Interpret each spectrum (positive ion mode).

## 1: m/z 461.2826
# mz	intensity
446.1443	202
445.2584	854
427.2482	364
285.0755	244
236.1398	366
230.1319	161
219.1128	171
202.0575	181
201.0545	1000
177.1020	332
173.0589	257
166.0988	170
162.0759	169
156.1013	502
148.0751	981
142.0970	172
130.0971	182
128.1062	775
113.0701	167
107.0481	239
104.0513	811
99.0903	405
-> Small ions: 99.0903 C5H11N2+. Formula candidates: C26H41N2O3S+, score 0.09. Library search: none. tR 4.3 min.

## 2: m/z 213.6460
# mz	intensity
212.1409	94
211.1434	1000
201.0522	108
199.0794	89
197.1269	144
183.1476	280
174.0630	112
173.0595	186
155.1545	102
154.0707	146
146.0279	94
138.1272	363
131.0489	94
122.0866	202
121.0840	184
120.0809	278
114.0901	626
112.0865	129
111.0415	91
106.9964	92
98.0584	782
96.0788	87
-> Formula: undetermined. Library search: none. tR 4.6 min.

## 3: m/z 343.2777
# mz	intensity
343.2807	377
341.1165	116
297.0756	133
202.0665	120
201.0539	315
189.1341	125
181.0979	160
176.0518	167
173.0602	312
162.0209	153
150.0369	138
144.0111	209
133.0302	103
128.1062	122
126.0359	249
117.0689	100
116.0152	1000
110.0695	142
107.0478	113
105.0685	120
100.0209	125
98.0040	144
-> Formula: undetermined. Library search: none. tR 4.3 min.

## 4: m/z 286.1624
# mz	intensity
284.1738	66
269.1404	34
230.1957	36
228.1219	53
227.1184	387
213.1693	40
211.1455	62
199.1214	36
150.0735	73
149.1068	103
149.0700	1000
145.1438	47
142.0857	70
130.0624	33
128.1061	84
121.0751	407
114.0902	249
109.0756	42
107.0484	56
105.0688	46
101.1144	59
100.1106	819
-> Ion formula probably C15H20N5O+. A better scan would help confirm this. Estimated probability 0.77. tR 4.4 min.
Fragment ions: 100.1106 C6H14N+ (loss of C9H6N4O); 105.0688 C8H9+ (loss of C7H11N5O); 107.0484 C7H7O+ (loss of C8H13N5); 109.0756 C6H9N2+ (loss of C9H11N3O); 114.0902 C6H12NO+ (loss of C9H8N4); 121.0751 C7H9N2+ (loss of C8H11N3O); 128.1061 C7H14NO+ (loss of C8H6N4); 149.0700 C8H9N2O+ (loss of C7H11N3); 149.1068 C9H13N2+ (loss of C6H7N3O); 227.1184 C14H15N2O+ (loss of CH5N3)

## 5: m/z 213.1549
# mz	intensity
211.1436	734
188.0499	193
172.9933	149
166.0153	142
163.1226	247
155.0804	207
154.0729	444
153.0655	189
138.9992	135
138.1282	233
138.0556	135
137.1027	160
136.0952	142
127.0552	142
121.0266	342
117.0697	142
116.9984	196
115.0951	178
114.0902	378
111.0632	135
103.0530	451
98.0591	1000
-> Small ions: 138.1282 C9H16N+, 136.0952 C5H14NO3+. Formula: undetermined. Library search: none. tR 5.0 min.

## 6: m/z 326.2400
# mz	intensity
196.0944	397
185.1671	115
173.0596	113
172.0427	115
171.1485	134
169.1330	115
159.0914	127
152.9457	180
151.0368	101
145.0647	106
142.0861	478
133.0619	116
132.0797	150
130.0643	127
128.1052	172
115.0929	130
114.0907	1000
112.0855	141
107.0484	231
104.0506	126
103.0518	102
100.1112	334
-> Small ions: 100.1112 C6H14N+. Formula candidates: C17H32N3O3+, score 0.19. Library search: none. tR 5.0 min.

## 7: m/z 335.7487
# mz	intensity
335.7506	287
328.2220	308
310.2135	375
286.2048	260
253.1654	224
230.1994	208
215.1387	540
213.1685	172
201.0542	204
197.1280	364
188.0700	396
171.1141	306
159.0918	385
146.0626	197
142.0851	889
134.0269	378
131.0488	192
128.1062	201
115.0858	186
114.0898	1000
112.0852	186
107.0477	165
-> Small ions: 115.0858 C5H11N2O+. Formula: undetermined. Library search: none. tR 4.8 min.

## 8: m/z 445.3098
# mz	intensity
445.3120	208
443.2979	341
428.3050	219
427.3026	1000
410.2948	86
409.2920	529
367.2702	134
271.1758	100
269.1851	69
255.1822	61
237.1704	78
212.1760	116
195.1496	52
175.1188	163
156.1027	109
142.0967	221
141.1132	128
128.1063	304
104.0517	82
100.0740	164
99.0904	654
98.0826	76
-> Ion formula probably C20H41N6O5+. This ion alone may not settle the call. Estimated probability 0.52. tR 4.5 min.
Fragment ions: 99.0904 C5H11N2+; 100.0740 C5H10NO+; 128.1063 C7H14NO+; 141.1132 C6H13N4+; 142.0967 C6H12N3O+; 156.1027 C8H14NO2+; 175.1188 C6H15N4O2+; 195.1496 C11H19N2O+; 269.1851 C14H25N2O3+ (loss of C6H16N4O2); 367.2702 C19H35N4O3+ (loss of CH6N2O2); 409.2920 C20H37N6O3+ (loss of 2 H2O); 427.3026 C20H39N6O4+ (loss of H2O); 445.3120 C20H41N6O5+ (precursor)

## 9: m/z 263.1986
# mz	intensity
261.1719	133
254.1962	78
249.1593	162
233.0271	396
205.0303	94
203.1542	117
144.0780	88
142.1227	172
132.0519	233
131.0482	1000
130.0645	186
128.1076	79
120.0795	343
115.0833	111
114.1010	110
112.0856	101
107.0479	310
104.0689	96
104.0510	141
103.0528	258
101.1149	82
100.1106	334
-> Small ions: 100.1106 C6H14N+. Formula: undetermined. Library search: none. tR 4.8 min.

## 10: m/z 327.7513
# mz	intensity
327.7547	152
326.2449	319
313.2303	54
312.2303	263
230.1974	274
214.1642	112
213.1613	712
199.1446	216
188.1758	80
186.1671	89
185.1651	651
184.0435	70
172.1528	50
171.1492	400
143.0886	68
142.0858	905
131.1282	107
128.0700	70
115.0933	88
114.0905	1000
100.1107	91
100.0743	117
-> Small ions: 100.1107 C6H14N+. Formula: undetermined. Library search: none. tR 4.8 min.

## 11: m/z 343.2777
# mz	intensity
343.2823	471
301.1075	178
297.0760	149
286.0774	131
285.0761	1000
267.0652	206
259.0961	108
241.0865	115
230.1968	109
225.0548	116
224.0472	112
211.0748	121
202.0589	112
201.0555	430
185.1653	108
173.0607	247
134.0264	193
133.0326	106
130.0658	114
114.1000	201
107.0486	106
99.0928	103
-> Ion formula probably C16H35N6O2+. A better scan would help confirm this. Much of the strong signal is not assigned to this ion. tR 5.0 min.

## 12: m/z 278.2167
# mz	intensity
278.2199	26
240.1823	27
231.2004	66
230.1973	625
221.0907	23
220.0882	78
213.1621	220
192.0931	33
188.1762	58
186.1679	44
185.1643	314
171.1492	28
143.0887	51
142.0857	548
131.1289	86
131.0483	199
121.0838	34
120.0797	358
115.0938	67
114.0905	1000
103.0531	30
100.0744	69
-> Small ions: 131.1289 C5H15N4+. Formula candidates: C11H28N5O3+, score 0.12. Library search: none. tR 4.2 min.

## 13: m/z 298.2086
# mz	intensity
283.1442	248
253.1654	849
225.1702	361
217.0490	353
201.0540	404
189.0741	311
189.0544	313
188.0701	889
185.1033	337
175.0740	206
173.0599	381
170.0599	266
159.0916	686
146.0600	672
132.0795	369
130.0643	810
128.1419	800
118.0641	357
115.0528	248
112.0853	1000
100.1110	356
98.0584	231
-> Small ions: 128.1419 C8H18N+, 100.1110 C6H14N+. Formula: undetermined. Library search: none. tR 4.9 min.

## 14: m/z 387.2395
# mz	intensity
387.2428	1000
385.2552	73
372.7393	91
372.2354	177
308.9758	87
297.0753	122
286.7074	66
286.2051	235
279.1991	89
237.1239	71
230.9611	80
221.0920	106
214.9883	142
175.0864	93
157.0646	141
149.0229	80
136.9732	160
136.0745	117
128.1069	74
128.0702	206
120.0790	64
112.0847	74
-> Formula: undetermined. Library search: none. tR 4.4 min.

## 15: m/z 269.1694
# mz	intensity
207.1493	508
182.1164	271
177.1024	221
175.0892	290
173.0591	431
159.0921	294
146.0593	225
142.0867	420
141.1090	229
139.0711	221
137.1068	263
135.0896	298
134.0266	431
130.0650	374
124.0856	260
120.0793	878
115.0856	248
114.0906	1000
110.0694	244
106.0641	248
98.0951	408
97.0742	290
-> Small ions: 115.0856 C5H11N2O+, 98.0951 C6H12N+. Formula: undetermined. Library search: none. tR 4.4 min.

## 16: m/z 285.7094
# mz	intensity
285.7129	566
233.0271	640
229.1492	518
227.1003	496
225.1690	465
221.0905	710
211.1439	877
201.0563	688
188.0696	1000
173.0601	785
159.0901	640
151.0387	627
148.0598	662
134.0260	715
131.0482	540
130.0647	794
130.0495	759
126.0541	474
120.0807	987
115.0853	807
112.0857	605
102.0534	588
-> Formula: undetermined. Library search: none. tR 4.8 min.

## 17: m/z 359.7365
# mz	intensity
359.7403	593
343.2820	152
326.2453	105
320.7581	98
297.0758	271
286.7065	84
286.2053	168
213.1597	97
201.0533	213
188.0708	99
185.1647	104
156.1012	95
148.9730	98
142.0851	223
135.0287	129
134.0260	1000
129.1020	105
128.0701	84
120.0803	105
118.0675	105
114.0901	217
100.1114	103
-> Small ions: 100.1114 C6H14N+. Formula: undetermined. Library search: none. tR 4.9 min.

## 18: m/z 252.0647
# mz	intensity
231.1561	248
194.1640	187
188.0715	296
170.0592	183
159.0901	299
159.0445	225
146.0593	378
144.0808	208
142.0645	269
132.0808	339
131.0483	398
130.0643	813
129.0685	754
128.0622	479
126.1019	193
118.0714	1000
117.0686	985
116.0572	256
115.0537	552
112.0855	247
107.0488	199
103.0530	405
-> Formula: undetermined. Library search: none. tR 5.1 min.

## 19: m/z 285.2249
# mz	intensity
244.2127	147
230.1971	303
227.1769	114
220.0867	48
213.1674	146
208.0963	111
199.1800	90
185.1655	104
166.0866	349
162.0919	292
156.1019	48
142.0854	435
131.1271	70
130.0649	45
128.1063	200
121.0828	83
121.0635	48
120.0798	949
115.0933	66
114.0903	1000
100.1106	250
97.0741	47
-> Small ions: 131.1271 C5H15N4+, 100.1106 C6H14N+. Formula: undetermined. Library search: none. tR 4.6 min.

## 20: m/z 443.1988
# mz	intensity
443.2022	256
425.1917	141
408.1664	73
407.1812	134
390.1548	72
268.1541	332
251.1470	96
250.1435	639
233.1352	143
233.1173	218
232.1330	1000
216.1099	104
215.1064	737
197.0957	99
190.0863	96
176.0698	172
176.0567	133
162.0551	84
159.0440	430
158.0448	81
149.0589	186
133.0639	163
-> [M+H]+ of C20H30N2O9, probably Amicoumacin B, CC(C)CC(NC(=O)C(O)C(O)C(N)CC(=O)O)C(O)Cc1cccc(O)c1C(=O)O. Estimated probability 0.74. tR 5.1 min.
Ranked candidates for C20H30N2O9 [M+H]+: Amicoumacin B, CC(C)CC(NC(=O)C(O)C(O)C(N)CC(=O)O)C(O)Cc1cccc(O)c1C(=O)O (0.74); something else (0.26)
Fragment ions: 133.0639 C9H9O+; 149.0589 C9H9O2+; 158.0448 C6H8NO4+; 159.0440 C10H7O2+; 162.0551 C9H8NO2+; 176.0698 C10H10NO2+; 190.0863 C11H12NO2+; 197.0957 C14H13O+; 215.1064 C14H15O2+; 232.1330 C14H18NO2+; 233.1173 C14H17O3+; 250.1435 C14H20NO3+ (loss of C6H11NO6); 268.1541 C14H22NO4+ (loss of C6H9NO5); 390.1548 C20H24NO7+ (loss of 2 H2O + NH3); 407.1812 C20H27N2O7+ (loss of 2 H2O); 408.1664 C20H26NO8+ (loss of H2O + NH3); 425.1917 C20H29N2O8+ (loss of H2O); 443.2022 C20H31N2O9+ (precursor)

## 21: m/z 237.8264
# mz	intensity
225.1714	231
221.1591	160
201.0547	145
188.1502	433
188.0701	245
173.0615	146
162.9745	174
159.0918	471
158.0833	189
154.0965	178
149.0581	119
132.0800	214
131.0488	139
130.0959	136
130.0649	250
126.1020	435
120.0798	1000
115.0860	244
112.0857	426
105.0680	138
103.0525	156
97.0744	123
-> Formula: undetermined. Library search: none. tR 4.7 min.

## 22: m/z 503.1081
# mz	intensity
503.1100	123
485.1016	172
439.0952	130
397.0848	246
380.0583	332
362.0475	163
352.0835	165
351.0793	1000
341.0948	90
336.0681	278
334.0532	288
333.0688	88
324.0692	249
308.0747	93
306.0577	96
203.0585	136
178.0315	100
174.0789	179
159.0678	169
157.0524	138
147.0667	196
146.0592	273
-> Reads as metal adduct ion. Estimated probability 0.60. tR 4.3 min.

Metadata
Organism: Photorhabdus or Xenorhabdus
Mass spectrometer: impact
Preparation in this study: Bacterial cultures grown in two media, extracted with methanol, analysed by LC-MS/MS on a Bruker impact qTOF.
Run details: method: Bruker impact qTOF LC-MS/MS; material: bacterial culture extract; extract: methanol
Dataset: PhotoXeno Thai screen
Keywords: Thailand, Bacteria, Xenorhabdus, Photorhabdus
